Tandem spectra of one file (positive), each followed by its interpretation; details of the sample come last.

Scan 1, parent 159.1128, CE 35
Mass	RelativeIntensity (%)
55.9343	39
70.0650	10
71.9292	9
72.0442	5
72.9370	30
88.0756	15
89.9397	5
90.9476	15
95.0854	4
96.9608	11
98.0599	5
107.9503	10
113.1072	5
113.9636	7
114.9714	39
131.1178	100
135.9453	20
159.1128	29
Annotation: [M+H]+ of C7H14N2O2; a weak lead is 4-(2-hydroxyethyl)piperazine-1-carbaldehyde, O=CN1CCN(CCO)CC1 or something close to it. Some main peaks are unassigned, so the spectrum may be mixed. The spectrum may be mixed. RT = 14 s

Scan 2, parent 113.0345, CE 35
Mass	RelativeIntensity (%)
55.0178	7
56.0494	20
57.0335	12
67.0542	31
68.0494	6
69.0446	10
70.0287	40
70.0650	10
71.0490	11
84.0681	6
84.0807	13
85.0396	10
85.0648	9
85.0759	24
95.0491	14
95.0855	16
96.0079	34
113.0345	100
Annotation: [M+H]+ of C4H4N2O2; best candidate, uncertain: Uracil, O=c1cc[nH]c(=O)[nH]1. The spectrum may be mixed. RT = 15 s

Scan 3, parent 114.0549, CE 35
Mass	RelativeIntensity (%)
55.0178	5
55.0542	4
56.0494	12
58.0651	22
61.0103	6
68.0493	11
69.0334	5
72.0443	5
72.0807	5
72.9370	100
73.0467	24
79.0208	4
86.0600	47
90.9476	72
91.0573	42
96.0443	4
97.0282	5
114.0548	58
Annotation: The ion is C5H8NO2+. This scan alone may not settle the call. The spectrum may be mixed. RT = 15 s

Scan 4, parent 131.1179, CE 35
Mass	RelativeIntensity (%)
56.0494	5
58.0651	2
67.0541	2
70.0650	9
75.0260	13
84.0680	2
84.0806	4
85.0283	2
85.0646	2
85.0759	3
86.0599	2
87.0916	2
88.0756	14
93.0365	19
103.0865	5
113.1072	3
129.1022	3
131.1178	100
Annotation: The ion is C6H15N2O+. May be an in-source fragment. RT = 24 s.
Annotated peaks: m/z 131.1178 precursor | m/z 113.1072 C6H13N2+ (H2O lost) | m/z 103.0865 C4H11N2O+ (C2H4 lost) | m/z 88.0756 C4H10NO+ (C2H5N lost) | m/z 87.0916 C4H11N2+ (C2H4O lost) | m/z 86.0599 C4H8NO+ (C2H7N lost) | m/z 85.0759 C4H9N2+ (C2H6O lost) | m/z 85.0646 C5H9O+ (CH6N2 lost) | m/z 84.0806 C5H10N+ (CH5NO lost) | m/z 70.0650 C4H8N+ (C2H7NO lost) | m/z 67.0541 C5H7+ (CH8N2O lost) | m/z 58.0651 C3H8N+ (C3H7NO lost) | m/z 56.0494 C3H6N+ (C3H9NO lost)

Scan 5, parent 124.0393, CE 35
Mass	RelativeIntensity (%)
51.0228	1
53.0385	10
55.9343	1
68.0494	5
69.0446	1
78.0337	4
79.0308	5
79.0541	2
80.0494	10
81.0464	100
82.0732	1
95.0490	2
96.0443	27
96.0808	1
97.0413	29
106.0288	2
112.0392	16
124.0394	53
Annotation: Ion C6H6NO2+, likely [M+H]+ of C6H5NO2; structure open. The spectrum may be mixed. RT = 36 s

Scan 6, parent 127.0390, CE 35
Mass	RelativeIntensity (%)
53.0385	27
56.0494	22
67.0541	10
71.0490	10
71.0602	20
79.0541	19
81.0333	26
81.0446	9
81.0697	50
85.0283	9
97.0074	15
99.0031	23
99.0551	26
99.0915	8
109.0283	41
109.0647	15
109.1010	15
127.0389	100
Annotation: Mass differences fit H2O to 109.0283, CH2O2 to 81.0333, C2H2O3 to 53.0385. Fragments with one fitting formula: 109.0283 C6H5O2+, 85.0283 C4H5O2+, 81.0446 C4H5N2+, 81.0333 C5H5O+, 79.0541 C6H7+, 71.0490 C4H7O+, 67.0541 C5H7+, 53.0385 C4H5+. No formula scored well. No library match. The spectrum may be mixed. RT = 38 s

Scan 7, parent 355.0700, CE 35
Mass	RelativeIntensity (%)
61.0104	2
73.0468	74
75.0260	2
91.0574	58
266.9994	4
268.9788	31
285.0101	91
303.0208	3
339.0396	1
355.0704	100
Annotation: Likely siloxane background ion. RT = 38 s

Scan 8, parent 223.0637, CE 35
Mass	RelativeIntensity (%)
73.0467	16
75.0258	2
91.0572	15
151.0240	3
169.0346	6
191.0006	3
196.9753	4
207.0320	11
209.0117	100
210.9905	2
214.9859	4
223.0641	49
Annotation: Likely metal adduct ion. RT = 39 s

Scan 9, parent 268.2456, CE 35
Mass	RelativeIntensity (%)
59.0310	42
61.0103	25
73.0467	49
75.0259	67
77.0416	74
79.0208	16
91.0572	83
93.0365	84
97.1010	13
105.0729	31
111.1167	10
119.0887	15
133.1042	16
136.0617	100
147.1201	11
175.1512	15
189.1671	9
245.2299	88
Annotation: No formula scored well. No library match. RT = 41 s

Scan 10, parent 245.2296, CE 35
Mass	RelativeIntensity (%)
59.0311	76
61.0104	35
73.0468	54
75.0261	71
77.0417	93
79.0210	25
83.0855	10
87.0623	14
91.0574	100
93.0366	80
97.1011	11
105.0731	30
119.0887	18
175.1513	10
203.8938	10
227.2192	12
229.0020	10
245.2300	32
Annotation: Mass differences fit H2O to 227.2192. No formula scored well. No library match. RT = 42 s

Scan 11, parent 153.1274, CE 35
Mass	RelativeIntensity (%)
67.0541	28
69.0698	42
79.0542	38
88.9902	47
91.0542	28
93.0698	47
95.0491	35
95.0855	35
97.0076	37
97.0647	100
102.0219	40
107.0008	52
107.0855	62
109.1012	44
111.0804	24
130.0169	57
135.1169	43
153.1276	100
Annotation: Ion C10H17O+, likely [M+H]+ of C10H16O; structure open. The spectrum may be mixed. RT = 44 s.
Annotated peaks: m/z 153.1276 precursor | m/z 135.1169 C10H15+ (H2O lost) | m/z 111.0804 C7H11O+ (C3H6 lost) | m/z 109.1012 C8H13+ (C2H4O lost) | m/z 107.0855 C8H11+ (C2H6O lost) | m/z 97.0647 C6H9O+ (C4H8 lost) | m/z 95.0855 C7H11+ (C3H6O lost) | m/z 95.0491 C6H7O+ (C4H10 lost) | m/z 93.0698 C7H9+ (C3H8O lost) | m/z 91.0542 C7H7+ (C3H10O lost) | m/z 79.0542 C6H7+ (C4H10O lost) | m/z 69.0698 C5H9+ (C5H8O lost) | m/z 67.0541 C5H7+ (C5H10O lost)
Chance of each structure for C10H16O [M+H]+: Pulegone, CC(C)=C1CCC(C)CC1=O (22%) | dihydrocarvone, C=C(C)C1CCC(C)C(=O)C1 (8%) | Pinanone, CC1C(=O)CC2CC1C2(C)C (3%) | Hexetone, CC1=CC(=O)CC(C(C)C)C1 (3%) | none of these (64%)

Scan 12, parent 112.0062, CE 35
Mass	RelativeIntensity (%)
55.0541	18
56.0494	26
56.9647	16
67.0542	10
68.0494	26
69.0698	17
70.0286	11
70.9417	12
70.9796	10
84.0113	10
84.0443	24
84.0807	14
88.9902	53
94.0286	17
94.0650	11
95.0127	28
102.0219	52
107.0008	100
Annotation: Mass differences fit CO to 84.0113. No formula scored well. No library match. RT = 46 s

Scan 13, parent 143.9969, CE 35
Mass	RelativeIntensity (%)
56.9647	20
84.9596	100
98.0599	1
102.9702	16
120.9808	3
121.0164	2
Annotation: Likely inorganic or metal-containing ion. RT = 46 s

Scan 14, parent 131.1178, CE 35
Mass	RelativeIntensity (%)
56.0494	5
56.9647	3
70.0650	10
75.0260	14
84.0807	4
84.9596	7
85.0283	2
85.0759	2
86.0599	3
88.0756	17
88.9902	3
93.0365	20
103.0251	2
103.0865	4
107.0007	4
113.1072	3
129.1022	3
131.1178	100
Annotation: The ion is C6H15N2O+. May be an in-source fragment. RT = 46 s

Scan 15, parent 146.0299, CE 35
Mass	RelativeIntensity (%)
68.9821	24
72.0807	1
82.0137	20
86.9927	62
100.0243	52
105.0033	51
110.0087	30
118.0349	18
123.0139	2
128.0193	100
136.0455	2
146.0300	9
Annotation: Probably not a sample metabolite as such: magnesium adduct ion, MgC3H8NO4+. RT = 46 s

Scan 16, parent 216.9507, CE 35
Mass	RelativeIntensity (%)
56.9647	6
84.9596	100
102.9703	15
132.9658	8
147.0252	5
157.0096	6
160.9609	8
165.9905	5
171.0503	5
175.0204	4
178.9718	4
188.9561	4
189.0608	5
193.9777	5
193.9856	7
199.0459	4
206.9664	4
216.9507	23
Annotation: Likely inorganic or metal-containing ion. RT = 47 s

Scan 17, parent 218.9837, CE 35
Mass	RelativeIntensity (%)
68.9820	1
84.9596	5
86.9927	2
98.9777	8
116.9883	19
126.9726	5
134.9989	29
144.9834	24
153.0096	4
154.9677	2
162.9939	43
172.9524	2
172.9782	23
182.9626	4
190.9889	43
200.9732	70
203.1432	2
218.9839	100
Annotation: Mass differences fit H2O to 200.9732, CO to 190.9889, CH2O2 to 172.9782, C2H2O3 to 144.9834. No formula scored well. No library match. RT = 47 s

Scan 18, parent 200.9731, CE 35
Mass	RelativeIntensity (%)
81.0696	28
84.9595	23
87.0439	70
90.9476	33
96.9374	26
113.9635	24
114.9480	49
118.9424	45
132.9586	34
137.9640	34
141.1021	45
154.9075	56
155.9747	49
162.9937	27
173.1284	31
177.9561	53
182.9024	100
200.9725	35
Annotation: No formula scored well. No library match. RT = 47 s

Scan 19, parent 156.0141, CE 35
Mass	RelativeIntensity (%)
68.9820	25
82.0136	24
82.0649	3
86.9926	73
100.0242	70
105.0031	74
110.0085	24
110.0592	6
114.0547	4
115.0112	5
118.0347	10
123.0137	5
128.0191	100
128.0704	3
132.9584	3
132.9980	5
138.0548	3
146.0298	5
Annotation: Probably not a sample metabolite as such: magnesium adduct ion, MgC4H6NO4+. RT = 48 s

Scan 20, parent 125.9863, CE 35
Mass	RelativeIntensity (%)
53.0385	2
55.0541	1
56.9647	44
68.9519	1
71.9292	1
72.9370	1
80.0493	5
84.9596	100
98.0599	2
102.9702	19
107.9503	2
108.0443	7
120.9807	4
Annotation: Probably not a sample metabolite as such: calcium adduct ion, CaC3H4NO2+. RT = 48 s

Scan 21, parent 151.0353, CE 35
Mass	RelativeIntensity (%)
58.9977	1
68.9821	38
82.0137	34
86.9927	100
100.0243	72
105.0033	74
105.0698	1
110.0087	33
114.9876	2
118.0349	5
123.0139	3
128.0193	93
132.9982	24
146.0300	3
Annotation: Probably not a sample metabolite as such: magnesium adduct ion, MgC5H7N2O2+. RT = 48 s

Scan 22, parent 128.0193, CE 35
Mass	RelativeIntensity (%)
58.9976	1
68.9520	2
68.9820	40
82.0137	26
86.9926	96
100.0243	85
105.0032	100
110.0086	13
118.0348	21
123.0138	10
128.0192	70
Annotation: Probably not a sample metabolite as such: magnesium adduct ion, MgC3H6NO3+. RT = 48 s

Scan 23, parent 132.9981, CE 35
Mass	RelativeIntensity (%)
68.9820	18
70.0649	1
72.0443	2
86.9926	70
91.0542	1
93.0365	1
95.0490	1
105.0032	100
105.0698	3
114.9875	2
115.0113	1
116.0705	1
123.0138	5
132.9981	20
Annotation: Probably not a sample metabolite as such: magnesium adduct ion, MgC2H5O5+. RT = 49 s

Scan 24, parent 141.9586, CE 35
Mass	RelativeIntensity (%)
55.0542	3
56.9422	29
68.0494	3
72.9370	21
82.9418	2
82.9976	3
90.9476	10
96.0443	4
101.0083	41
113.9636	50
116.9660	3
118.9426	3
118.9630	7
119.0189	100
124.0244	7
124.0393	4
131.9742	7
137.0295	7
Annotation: Probably not a sample metabolite as such: iron adduct ion, FeC3H4NO2+. RT = 49 s

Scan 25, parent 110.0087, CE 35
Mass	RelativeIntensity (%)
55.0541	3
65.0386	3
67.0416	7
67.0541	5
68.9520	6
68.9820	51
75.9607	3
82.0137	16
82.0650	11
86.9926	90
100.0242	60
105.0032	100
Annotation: Probably not a sample metabolite as such: magnesium adduct ion, MgC3H4NO2+. RT = 49 s

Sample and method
Sample origin: Homo sapiens
MS platform: Thermo Orbitrap Fusion Lumos Tribrid
Clinical group: leukemia
Material: pre-infusion CD19 CAR-T cells
Method: reversed-phase positive mode
This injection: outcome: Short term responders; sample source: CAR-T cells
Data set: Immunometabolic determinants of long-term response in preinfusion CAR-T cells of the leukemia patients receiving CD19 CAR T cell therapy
